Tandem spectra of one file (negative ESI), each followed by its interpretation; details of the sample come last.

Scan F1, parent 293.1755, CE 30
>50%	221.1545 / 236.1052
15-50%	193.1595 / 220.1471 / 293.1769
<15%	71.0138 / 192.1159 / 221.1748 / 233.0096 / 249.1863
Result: Likely CC(C)(C)C1=CC(O)(CCC(=O)O)C=C(C(C)(C)C)C1=O or a close isomer (C17H26O4, [M-H]-). Likely class: Prenol lipids. Observed at 14.9 min.
Ranked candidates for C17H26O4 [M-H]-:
  CC(C)(C)C1=CC(O)(CCC(=O)O)C=C(C(C)(C)C)C1=O: 0.44
  none of these: 0.56
Assigned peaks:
  71.0138 C3H3O2-
  192.1159 C12H16O2-•
  193.1595 C13H21O-
  220.1471 C14H20O2-•
  221.1545 C14H21O2- (C3H4O2 lost)
  236.1052 C13H16O4-•
  249.1863 C16H25O2- (CO2 lost)
  293.1769 precursor

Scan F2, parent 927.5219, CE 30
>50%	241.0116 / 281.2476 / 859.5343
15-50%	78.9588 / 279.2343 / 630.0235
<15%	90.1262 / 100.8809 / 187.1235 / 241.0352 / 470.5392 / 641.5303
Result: Probably PI 36:3, C45H81O13P, as [M-H+HCOONa]-. Another ion of the same compound would help confirm this. Observed at 14.9 min.
Assigned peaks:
  78.9588 O3P-
  241.0352 C10H9O7-
  281.2476 C18H33O2-
  641.5303 C45H69O2-
  859.5343 C45H80O13P- (CHNaO2 lost)

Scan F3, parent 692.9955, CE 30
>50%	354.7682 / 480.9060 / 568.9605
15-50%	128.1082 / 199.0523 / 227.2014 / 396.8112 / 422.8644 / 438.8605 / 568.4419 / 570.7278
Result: Reads as inorganic or metal-containing ion. Observed at 14.9 min.

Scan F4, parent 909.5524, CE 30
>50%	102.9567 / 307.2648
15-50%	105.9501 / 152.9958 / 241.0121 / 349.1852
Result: Best ion formula, uncertain: C49H82O13P-. This scan alone may not settle the call. Observed at 15.0 min.
Assigned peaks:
  152.9958 C3H6O5P-
  241.0121 C6H10O8P-
  307.2648 C20H35O2-

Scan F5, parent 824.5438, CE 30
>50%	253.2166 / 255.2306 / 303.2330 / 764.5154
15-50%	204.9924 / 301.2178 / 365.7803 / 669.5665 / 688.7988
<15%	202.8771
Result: Composition C45H79NO10P-; not identified further. This scan alone may not settle the call. Observed at 15.0 min.

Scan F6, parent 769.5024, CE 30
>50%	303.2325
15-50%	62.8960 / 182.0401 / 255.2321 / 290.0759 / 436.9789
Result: Ion C42H74O10P-, likely [M-H]- of C42H75O10P; structure open. Likely class: Glycerophospholipids. Observed at 15.0 min.
Assigned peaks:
  255.2321 C16H31O2-
  303.2325 C20H31O2-

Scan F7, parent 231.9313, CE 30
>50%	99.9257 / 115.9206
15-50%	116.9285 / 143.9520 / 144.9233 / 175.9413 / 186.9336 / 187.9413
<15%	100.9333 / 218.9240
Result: Reads as inorganic or metal-containing ion. Observed at 15.0 min.

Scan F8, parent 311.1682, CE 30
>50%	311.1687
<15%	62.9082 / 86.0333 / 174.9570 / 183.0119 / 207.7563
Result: Best ion formula, uncertain: C17H27O3S-. Observed at 15.0 min.

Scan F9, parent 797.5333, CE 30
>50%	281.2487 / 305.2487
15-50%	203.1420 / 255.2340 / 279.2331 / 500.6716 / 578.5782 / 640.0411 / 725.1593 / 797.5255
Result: Composition C44H78O10P-; not identified further. Observed at 15.0 min.
Assigned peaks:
  279.2331 C18H31O2-
  281.2487 C18H33O2-
  305.2487 C20H33O2-
  578.5782 C42H74-•
  797.5255 precursor

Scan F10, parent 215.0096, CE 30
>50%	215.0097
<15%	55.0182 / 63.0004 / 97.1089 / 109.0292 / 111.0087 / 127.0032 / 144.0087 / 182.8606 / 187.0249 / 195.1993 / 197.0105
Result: Best ion formula, uncertain: C10H3N2O4-. Observed at 15.0 min.

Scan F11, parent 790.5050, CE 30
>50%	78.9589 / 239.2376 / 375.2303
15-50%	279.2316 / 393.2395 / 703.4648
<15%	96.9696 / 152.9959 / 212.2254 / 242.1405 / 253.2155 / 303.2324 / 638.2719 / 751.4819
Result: A weak lead: PS O-38:7, C44H74NO9P, [M-H]-. Observed at 15.1 min.
Assigned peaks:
  78.9589 O3P-
  96.9696 H2O4P-
  152.9959 C3H6O5P-
  239.2376 C16H31O-
  242.1405 C12H20NO4-
  303.2324 C20H31O2-
  375.2303 C19H36O5P-
  393.2395 C19H38O6P-

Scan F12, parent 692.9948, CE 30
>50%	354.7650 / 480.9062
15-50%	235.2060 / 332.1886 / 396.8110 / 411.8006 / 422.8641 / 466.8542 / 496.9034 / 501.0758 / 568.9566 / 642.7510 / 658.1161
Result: Reads as inorganic or metal-containing ion. Observed at 15.3 min.

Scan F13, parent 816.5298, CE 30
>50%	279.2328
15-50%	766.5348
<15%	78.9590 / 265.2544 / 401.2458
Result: A weak lead: PC 36:4, C44H80NO8P, [M+Cl]-. Observed at 15.3 min.
Assigned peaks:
  265.2544 C18H33O-
  279.2328 C18H31O2-

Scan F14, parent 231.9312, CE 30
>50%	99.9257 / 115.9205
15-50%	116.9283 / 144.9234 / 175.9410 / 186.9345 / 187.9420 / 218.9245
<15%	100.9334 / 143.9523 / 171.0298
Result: Reads as inorganic or metal-containing ion. Observed at 15.4 min.

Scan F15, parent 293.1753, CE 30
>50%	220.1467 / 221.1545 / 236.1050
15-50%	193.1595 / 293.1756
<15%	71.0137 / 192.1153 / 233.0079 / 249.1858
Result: Likely CC(C)(C)C1=CC(O)(CCC(=O)O)C=C(C(C)(C)C)C1=O or a close isomer (C17H26O4, [M-H]-). Likely class: Prenol lipids. Observed at 15.4 min.
Ranked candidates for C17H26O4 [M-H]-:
  CC(C)(C)C1=CC(O)(CCC(=O)O)C=C(C(C)(C)C)C1=O: 0.44
  none of these: 0.56
Assigned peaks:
  71.0137 C3H3O2-
  193.1595 C13H21O-
  220.1467 C14H20O2-•
  221.1545 C14H21O2- (C3H4O2 lost)
  236.1050 C13H16O4-•
  249.1858 C16H25O2- (CO2 lost)
  293.1756 precursor

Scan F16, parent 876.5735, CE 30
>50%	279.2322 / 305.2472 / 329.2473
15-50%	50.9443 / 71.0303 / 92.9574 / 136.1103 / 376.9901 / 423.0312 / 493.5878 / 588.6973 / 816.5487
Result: Best ion formula, uncertain: C49H83NO10P-. Observed at 15.4 min.

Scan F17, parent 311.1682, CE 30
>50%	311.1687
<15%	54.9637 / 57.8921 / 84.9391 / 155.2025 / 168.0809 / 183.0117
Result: [M-H]- of C17H28O3S; a weak lead is C11-LAS, CCCCCCC(CCCC)c1ccc(S(=O)(=O)O)cc1 or something close to it. Observed at 15.4 min.

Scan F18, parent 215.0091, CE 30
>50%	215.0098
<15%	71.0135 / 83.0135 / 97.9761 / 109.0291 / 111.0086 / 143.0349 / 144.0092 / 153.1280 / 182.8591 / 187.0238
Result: Best ion formula, uncertain: C10H3N2O4-. Observed at 15.4 min.

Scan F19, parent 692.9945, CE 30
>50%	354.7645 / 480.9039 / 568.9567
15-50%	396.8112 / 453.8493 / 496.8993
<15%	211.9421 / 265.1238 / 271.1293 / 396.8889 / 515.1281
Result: Reads as inorganic or metal-containing ion. Observed at 15.5 min.

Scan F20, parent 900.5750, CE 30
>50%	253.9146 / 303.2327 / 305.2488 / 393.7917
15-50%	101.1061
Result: Probably PC 42:9, C50H82NO8P, as [M+HCOO]-. Observed at 15.5 min.
Assigned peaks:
  303.2327 C20H31O2-
  305.2488 C20H33O2-

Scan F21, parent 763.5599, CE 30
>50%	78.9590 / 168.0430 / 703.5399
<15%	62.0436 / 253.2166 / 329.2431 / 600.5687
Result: Ion C40H80N2O9P-, likely [M+HCOO]- of C39H79N2O7P; structure open. Observed at 15.5 min.
Assigned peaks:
  78.9590 O3P-
  168.0430 C4H11NO4P-
  253.2166 C16H29O2-
  703.5399 C38H76N2O7P- (C2H4O2 lost)

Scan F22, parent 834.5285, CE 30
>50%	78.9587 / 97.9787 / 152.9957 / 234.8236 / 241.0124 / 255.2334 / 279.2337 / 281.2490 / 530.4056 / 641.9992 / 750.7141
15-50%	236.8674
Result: Best ion formula, uncertain: C46H77NO10P-. Likely class: Glycerophospholipids. Observed at 15.5 min.
Assigned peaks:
  78.9587 O3P-
  152.9957 C3H6O5P-
  241.0124 C6H10O8P-
  255.2334 C16H31O2-
  279.2337 C18H31O2-
  281.2490 C18H33O2-
  530.4056 C29H56NO7-

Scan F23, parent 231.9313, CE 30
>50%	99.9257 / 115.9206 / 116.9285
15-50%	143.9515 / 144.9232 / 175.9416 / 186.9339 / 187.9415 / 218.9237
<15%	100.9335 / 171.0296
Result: Reads as inorganic or metal-containing ion. Observed at 15.5 min.

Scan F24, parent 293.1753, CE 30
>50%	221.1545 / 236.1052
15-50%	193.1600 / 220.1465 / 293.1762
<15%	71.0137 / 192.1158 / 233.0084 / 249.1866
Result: Likely CC(C)(C)C1=CC(O)(CCC(=O)O)C=C(C(C)(C)C)C1=O or a close isomer (C17H26O4, [M-H]-). Likely class: Prenol lipids. Observed at 15.6 min.
Ranked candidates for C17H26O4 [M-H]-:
  CC(C)(C)C1=CC(O)(CCC(=O)O)C=C(C(C)(C)C)C1=O: 0.44
  none of these: 0.56
Assigned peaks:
  71.0137 C3H3O2-
  192.1158 C12H16O2-•
  193.1600 C13H21O-
  220.1465 C14H20O2-•
  221.1545 C14H21O2- (C3H4O2 lost)
  236.1052 C13H16O4-•
  249.1866 C16H25O2- (CO2 lost)
  293.1762 precursor

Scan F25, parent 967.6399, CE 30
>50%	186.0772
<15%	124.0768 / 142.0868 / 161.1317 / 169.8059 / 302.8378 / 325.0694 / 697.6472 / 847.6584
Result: Unknown. Observed at 15.6 min.

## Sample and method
MS platform: Thermo Q Exactive Orbitrap
Run type: pooled QC
Method: negative mode
Sample: chromatography: Reversed phase; Imtakt Cadenza CD-C18 (150 x 2.1mm, 3um); sample source: Heart; genotype: CHCHD10 S55L Het; material: Heart
Dataset: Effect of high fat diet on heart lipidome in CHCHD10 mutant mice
